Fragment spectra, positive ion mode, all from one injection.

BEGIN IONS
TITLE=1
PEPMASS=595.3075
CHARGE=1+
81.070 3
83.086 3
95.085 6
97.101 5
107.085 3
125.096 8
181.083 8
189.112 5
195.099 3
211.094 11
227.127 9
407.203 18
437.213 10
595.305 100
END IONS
Tentative composition C29H48NaO11+. RT 5.9 min.
Annotated peaks: 81.070 C6H9+ | 83.086 C6H11+ | 95.085 C7H11+ | 97.101 C7H13+ | 107.085 C8H11+ | 125.096 C8H13O+ | 181.083 C8H14NaO3+ | 189.112 C9H17O4+ | 195.099 C9H16NaO3+ | 211.094 C9H16NaO4+ | 227.127 C12H19O4+ | 407.203 C20H32NaO7+ | 437.213 C21H34NaO8+ | 595.305 precursor

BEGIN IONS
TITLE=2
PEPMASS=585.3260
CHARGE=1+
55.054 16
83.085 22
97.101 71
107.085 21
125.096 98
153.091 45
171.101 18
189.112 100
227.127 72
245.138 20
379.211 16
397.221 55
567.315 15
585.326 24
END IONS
Tentative composition C30H49O11+. Estimated probability 0.88. RT 5.8 min.
Annotated peaks: 55.054 C4H7+ | 83.085 C6H11+ | 97.101 C7H13+ | 107.085 C8H11+ | 125.096 C8H13O+ | 153.091 C9H13O2+ | 171.101 C9H15O3+ | 189.112 C9H17O4+ | 227.127 C12H19O4+ | 245.138 C12H21O5+ | 379.211 C21H31O6+ | 397.221 C21H33O7+ | 567.315 C30H47O10+ (H2O lost) | 585.326 precursor

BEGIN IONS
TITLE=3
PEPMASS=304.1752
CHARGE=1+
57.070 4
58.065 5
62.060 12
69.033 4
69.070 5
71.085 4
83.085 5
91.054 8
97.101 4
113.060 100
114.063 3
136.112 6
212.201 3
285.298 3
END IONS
Tentatively C=C(C)C(=O)OCCOCCOCCOC(=O)C(=C)C or a related isomer (C14H22O6, [M+NH4]+). Likely class: Carboxylic acids and derivatives. Estimated probability 0.52. RT 5.7 min.
Annotated peaks: 57.070 C4H9+ | 69.070 C5H9+ | 83.085 C6H11+ | 91.054 C7H7+ | 97.101 C7H13+ | 113.060 C6H9O2+
Ranked candidates for C14H22O6 [M+NH4]+: 0.45 C=C(C)C(=O)OCCOCCOCCOC(=O)C(=C)C | 0.55 not listed

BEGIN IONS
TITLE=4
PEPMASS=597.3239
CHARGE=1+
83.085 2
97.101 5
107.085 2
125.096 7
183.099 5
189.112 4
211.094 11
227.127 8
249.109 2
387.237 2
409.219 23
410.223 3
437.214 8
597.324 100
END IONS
Tentative composition C29H50NaO11+. RT 5.7 min.
Annotated peaks: 83.085 C6H11+ | 97.101 C7H13+ | 107.085 C8H11+ | 125.096 C8H13O+ | 183.099 C8H16NaO3+ | 189.112 C9H17O4+ | 211.094 C9H16NaO4+ | 227.127 C12H19O4+ | 249.109 C12H18NaO4+ | 387.237 C20H35O7+ | 409.219 C20H34NaO7+ | 437.214 C21H34NaO8+ | 597.324 precursor

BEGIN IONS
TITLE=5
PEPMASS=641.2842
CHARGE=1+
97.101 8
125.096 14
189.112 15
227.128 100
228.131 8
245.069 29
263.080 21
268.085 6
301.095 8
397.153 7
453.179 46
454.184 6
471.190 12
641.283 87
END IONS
Low-mass fragments fit 125.096 C8H13O+, 97.101 C7H13+. RT 5.8 min.

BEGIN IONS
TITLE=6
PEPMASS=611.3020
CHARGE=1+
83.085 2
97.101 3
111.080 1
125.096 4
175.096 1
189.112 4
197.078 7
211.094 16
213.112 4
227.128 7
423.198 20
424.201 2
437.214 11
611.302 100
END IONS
Tentative composition C29H48NaO12+. RT 5.6 min.
Annotated peaks: 83.085 C6H11+ | 97.101 C7H13+ | 111.080 C7H11O+ | 125.096 C8H13O+ | 175.096 C8H15O4+ | 189.112 C9H17O4+ | 197.078 C8H14NaO4+ | 211.094 C9H16NaO4+ | 213.112 C11H17O4+ | 227.128 C12H19O4+ | 423.198 C20H32NaO8+ | 437.214 C21H34NaO8+ | 611.302 precursor

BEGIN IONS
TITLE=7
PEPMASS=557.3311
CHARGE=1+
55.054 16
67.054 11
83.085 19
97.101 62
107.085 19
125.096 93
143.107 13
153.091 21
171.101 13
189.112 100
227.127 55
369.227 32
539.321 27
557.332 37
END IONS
Tentative composition C29H49O10+. This scan alone may not settle the call. Estimated probability 0.89. RT 5.7 min.
Annotated peaks: 55.054 C4H7+ | 67.054 C5H7+ | 83.085 C6H11+ | 97.101 C7H13+ | 107.085 C8H11+ | 125.096 C8H13O+ | 143.107 C8H15O2+ | 153.091 C9H13O2+ | 171.101 C9H15O3+ | 189.112 C9H17O4+ | 227.127 C12H19O4+ | 369.227 C20H33O6+ | 539.321 C29H47O9+ (H2O lost) | 557.332 precursor

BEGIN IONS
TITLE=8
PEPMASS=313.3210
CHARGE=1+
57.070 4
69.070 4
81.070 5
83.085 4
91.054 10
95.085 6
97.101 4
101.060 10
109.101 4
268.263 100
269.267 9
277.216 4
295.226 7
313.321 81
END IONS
C19H41N2O+; most likely C19H40N2O as [M+H]+. No structure assigned. This scan alone may not settle the call. Estimated probability 0.79. RT 5.9 min.
Annotated peaks: 57.070 C4H9+ | 69.070 C5H9+ | 81.070 C6H9+ | 83.085 C6H11+ | 91.054 C7H7+ | 95.085 C7H11+ | 97.101 C7H13+ | 268.263 C17H34NO+ (C2H7N lost) | 313.321 precursor
Ranked candidates for C19H40N2O [M+H]+: 0.30 N-[3-(dimethylamino)propyl]tetradecanamide, CCCCCCCCCCCCCC(=O)NCCCN(C)C | 0.70 not listed

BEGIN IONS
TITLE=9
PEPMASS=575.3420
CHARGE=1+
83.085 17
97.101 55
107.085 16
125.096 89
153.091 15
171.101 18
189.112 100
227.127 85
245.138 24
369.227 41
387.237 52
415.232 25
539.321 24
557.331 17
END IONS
Tentative composition C29H51O11+. RT 5.7 min.
Annotated peaks: 83.085 C6H11+ | 97.101 C7H13+ | 107.085 C8H11+ | 125.096 C8H13O+ | 153.091 C9H13O2+ | 171.101 C9H15O3+ | 189.112 C9H17O4+ | 227.127 C12H19O4+ | 245.138 C12H21O5+ | 369.227 C20H33O6+ | 387.237 C20H35O7+ | 415.232 C21H35O8+ | 539.321 C29H47O9+ (2 H2O lost) | 557.331 C29H49O10+ (H2O lost)

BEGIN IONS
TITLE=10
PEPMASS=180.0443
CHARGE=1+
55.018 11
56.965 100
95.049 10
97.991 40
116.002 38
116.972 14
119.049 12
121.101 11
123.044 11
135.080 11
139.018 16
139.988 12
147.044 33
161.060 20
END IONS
Low-mass fragments fit 55.018 C3H3O+. RT 5.6 min.

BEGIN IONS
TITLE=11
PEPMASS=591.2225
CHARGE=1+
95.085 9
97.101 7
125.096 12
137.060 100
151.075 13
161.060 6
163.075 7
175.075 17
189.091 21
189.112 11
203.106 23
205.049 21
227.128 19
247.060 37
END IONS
Ranked ion formulas (unconfirmed): C33H35O10+ 0.68. Assuming C33H35O10+: assigned ions: 247.060 C13H11O5+, 227.128 C12H19O4+, 205.049 C11H9O4+, 203.106 C13H15O2+, 189.112 C9H17O4+, 189.091 C12H13O2+, 175.075 C11H11O2+, 163.075 C10H11O2+, 161.060 C10H9O2+, 151.075 C9H11O2+, 137.060 C8H9O2+, 125.096 C8H13O+, 97.101 C7H13+, 95.085 C7H11+. RT 5.8 min.

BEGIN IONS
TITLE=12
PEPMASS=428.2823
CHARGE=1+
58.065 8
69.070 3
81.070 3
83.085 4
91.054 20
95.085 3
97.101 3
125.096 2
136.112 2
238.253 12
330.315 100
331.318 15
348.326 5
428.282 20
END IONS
Ranked ion formulas (unconfirmed): C23H42NO4S+ 0.90. Top candidate: [M+H]+ of C23H41NO4S. Assuming C23H42NO4S+: assigned ions: 348.326 C23H42NO+, 330.315 C23H40N+, 238.253 C16H32N+, 91.054 C7H7+, 58.065 C3H8N+. RT 5.7 min.

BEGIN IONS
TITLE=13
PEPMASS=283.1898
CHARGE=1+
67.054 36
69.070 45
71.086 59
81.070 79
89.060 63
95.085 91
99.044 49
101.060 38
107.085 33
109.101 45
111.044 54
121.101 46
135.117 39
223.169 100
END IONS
C16H27O4+; most likely C16H26O4 as [M+H]+. No structure assigned. Estimated probability 0.75. RT 5.7 min.
Annotated peaks: 67.054 C5H7+ | 69.070 C5H9+ | 71.086 C5H11+ | 81.070 C6H9+ | 95.085 C7H11+ | 99.044 C5H7O2+ | 101.060 C5H9O2+ | 107.085 C8H11+ | 109.101 C8H13+ | 111.044 C6H7O2+ | 121.101 C9H13+ | 135.117 C10H15+ | 223.169 C14H23O2+ (C2H4O2 lost)

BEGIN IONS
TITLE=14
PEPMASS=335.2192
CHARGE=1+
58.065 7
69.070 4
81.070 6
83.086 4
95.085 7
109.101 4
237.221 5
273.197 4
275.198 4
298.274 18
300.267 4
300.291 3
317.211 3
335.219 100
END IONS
Tentative composition C18H32NaO4+. This scan alone may not settle the call. Estimated probability 0.76. RT 5.8 min.
Annotated peaks: 69.070 C5H9+ | 81.070 C6H9+ | 83.086 C6H11+ | 95.085 C7H11+ | 109.101 C8H13+ | 237.221 C16H29O+ (C2H3NaO3 lost) | 275.198 C16H28NaO2+ (C2H4O2 lost) | 335.219 precursor

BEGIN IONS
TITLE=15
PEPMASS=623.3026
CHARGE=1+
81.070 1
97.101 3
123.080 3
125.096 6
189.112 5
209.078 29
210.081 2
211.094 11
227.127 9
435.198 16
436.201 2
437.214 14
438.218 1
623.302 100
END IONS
Tentative composition C30H48NaO12+. Estimated probability 0.58. RT 5.7 min.
Annotated peaks: 81.070 C6H9+ | 97.101 C7H13+ | 123.080 C8H11O+ | 125.096 C8H13O+ | 189.112 C9H17O4+ | 209.078 C9H14NaO4+ | 211.094 C9H16NaO4+ | 227.127 C12H19O4+ | 435.198 C21H32NaO8+ | 437.214 C21H34NaO8+ | 623.302 precursor

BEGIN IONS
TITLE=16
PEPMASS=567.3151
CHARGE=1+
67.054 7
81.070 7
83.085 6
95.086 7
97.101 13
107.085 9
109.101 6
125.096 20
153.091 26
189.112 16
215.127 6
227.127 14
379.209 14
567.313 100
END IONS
Ranked ion formulas (unconfirmed): C29H44N4NaO6+ 0.17. Low-mass fragments fit 125.096 C8H13O+, 109.101 C8H13+, 107.085 C8H11+, 97.101 C7H13+, 95.086 C7H11+, 83.085 C6H11+, 81.070 C6H9+, 67.054 C5H7+. RT 5.9 min.

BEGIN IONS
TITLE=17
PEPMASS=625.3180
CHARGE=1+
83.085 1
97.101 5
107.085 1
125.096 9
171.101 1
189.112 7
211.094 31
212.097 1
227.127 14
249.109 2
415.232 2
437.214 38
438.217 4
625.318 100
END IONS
Tentative composition C30H50NaO12+. RT 5.8 min.
Annotated peaks: 97.101 C7H13+ | 125.096 C8H13O+ | 189.112 C9H17O4+ | 211.094 C9H16NaO4+ | 227.127 C12H19O4+ | 249.109 C12H18NaO4+ | 415.232 C21H35O8+ | 437.214 C21H34NaO8+ | 625.318 precursor

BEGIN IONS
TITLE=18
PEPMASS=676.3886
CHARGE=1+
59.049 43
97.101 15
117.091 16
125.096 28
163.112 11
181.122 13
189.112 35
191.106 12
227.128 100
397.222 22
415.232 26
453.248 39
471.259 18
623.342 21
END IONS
Ranked ion formulas (unconfirmed): C33H58NO13+ 0.64. Top candidate: [M+NH4]+ of C33H54O13. Assuming C33H58NO13+: fragment formulas: 623.342 C33H51O11+, 471.259 C24H39O9+, 453.248 C24H37O8+, 415.232 C21H35O8+, 397.222 C21H33O7+, 227.128 C12H19O4+, 191.106 C12H15O2+, 189.112 C9H17O4+, 181.122 C11H17O2+, 163.112 C11H15O+, 125.096 C8H13O+, 117.091 C6H13O2+, 97.101 C7H13+, 59.049 C3H7O+. RT 5.8 min.

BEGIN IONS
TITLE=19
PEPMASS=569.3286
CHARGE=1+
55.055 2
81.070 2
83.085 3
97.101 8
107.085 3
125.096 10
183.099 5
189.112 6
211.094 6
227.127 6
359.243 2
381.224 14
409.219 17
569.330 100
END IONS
Tentative composition C28H50NaO10+. RT 5.6 min.
Annotated peaks: 55.055 C4H7+ | 81.070 C6H9+ | 83.085 C6H11+ | 97.101 C7H13+ | 107.085 C8H11+ | 125.096 C8H13O+ | 183.099 C8H16NaO3+ | 189.112 C9H17O4+ | 211.094 C9H16NaO4+ | 227.127 C12H19O4+ | 359.243 C19H35O6+ | 381.224 C19H34NaO6+ | 409.219 C20H34NaO7+ | 569.330 precursor

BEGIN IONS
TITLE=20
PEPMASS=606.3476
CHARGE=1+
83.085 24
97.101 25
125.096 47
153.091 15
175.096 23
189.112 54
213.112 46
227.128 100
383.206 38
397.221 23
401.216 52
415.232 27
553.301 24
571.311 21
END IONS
Tentative composition C29H52NO12+. RT 5.6 min.
Annotated peaks: 83.085 C6H11+ | 97.101 C7H13+ | 125.096 C8H13O+ | 153.091 C9H13O2+ | 175.096 C8H15O4+ | 189.112 C9H17O4+ | 213.112 C11H17O4+ | 227.128 C12H19O4+ | 383.206 C20H31O7+ | 397.221 C21H33O7+ | 401.216 C20H33O8+ | 415.232 C21H35O8+ | 553.301 C29H45O10+ (2 H2O + NH3 lost) | 571.311 C29H47O11+ (H2O + NH3 lost)

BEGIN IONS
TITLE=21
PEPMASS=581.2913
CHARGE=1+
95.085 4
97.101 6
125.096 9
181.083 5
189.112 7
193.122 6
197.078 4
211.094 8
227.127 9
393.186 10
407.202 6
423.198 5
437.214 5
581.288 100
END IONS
Low-mass fragments fit 125.096 C8H13O+, 97.101 C7H13+, 95.085 C7H11+. RT 5.7 min.

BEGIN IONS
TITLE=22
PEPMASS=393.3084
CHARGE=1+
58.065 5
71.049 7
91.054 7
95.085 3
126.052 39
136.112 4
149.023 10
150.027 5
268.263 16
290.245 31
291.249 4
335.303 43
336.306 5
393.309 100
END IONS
Tentatively Myristamidopropyl betaine, CCCCCCCCCCCCCC(=O)NCCC[N+](C)(C)CC(=O)[O-] or a related isomer (C21H42N2O3, [M+Na]+). Likely class: Carboxylic acids and derivatives. Estimated probability 0.70. RT 5.8 min.
Annotated peaks: 58.065 C3H8N+ | 71.049 C4H7O+ | 91.054 C7H7+ | 95.085 C7H11+ | 126.052 C4H9NNaO2+ | 136.112 C9H14N+ | 268.263 C17H34NO+ | 290.245 C17H33NNaO+ | 335.303 C19H40N2NaO+ (C2H2O2 lost) | 393.309 precursor
Ranked candidates for C21H42N2O3 [M+Na]+: 0.70 Myristamidopropyl betaine, CCCCCCCCCCCCCC(=O)NCCC[N+](C)(C)CC(=O)[O-] | 0.30 not listed

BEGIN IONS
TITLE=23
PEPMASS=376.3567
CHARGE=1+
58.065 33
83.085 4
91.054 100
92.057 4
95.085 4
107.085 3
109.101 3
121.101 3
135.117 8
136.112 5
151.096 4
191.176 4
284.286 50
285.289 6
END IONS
C25H46NO+; most likely C25H45NO as [M+H]+. No structure assigned. Estimated probability 0.83. RT 5.8 min.
Annotated peaks: 58.065 C3H8N+ | 91.054 C7H7+ | 135.117 C10H15+ | 136.112 C9H14N+
Ranked candidates for C25H45NO [M+H]+: 0.05 CCCCCCCCCCCCCC(O)CCCCNCc1ccccc1 (in silico) | 0.05 CCCCCCCCCCCC(O)CCCCCCNCc1ccccc1 (in silico) | 0.04 OCCCCCCCCCCCCCCCCCCNCc1ccccc1 (in silico) | 0.86 not listed

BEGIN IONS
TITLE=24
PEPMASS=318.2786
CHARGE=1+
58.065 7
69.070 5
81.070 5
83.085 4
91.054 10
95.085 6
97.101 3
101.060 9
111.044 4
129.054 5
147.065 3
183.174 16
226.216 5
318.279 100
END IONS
Tentative composition C21H36NO+. This scan alone may not settle the call. Estimated probability 0.75. RT 5.6 min.
Annotated peaks: 58.065 C3H8N+ | 69.070 C5H9+ | 81.070 C6H9+ | 83.085 C6H11+ | 91.054 C7H7+ | 95.085 C7H11+ | 97.101 C7H13+ | 183.174 C12H23O+ | 226.216 C14H28NO+ (C7H8 lost) | 318.279 precursor

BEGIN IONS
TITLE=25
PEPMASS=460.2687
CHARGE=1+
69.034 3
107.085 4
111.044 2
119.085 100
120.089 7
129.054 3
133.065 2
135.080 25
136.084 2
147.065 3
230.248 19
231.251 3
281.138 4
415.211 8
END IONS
Tentative composition C25H35N5NaO2+. This scan alone may not settle the call. Estimated probability 0.79. RT 5.8 min.
Annotated peaks: 107.085 C8H11+ | 119.085 C9H11+ | 135.080 C9H11O+ | 415.211 C23H28N4NaO2+ (C2H7N lost)

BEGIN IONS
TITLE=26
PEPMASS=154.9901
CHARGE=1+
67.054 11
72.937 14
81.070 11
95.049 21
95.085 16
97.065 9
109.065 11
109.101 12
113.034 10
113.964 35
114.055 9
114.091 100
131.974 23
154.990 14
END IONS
Likely iron adduct ion: FeC4H7N2O+. This scan alone may not settle the call. Estimated probability 0.94. RT 5.9 min.

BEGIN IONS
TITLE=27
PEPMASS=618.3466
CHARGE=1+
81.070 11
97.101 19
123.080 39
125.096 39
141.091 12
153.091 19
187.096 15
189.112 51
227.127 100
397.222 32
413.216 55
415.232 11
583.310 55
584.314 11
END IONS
Tentative composition C30H52NO12+. This ion alone may not settle the call. Estimated probability 0.78. RT 5.7 min.
Annotated peaks: 81.070 C6H9+ | 97.101 C7H13+ | 123.080 C8H11O+ | 125.096 C8H13O+ | 141.091 C8H13O2+ | 153.091 C9H13O2+ | 187.096 C9H15O4+ | 189.112 C9H17O4+ | 227.127 C12H19O4+ | 397.222 C21H33O7+ | 413.216 C21H33O8+ | 415.232 C21H35O8+ | 583.310 C30H47O11+ (H2O + NH3 lost)

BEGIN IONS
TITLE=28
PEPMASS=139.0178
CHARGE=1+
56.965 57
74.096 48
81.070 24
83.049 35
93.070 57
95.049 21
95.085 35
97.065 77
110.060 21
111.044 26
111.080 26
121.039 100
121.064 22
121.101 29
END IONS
No annotation. RT 5.6 min.

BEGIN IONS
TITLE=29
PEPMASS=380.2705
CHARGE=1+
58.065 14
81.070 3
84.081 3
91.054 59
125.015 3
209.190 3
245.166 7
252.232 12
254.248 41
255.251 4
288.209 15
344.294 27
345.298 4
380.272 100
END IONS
Mass differences fit HCl to 344.294. Low-mass fragments fit 91.054 C7H7+, 81.070 C6H9+, 58.065 C3H8N+. RT 5.6 min.

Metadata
Source given for the study: built environment
Acquired on: Q Exactive
Setting: research building
Extract: 50% ethanol
Material: metal surface swab
Method: C18 positive ESI Q Exactive Plus
Surface location: door_handle_lab
Study: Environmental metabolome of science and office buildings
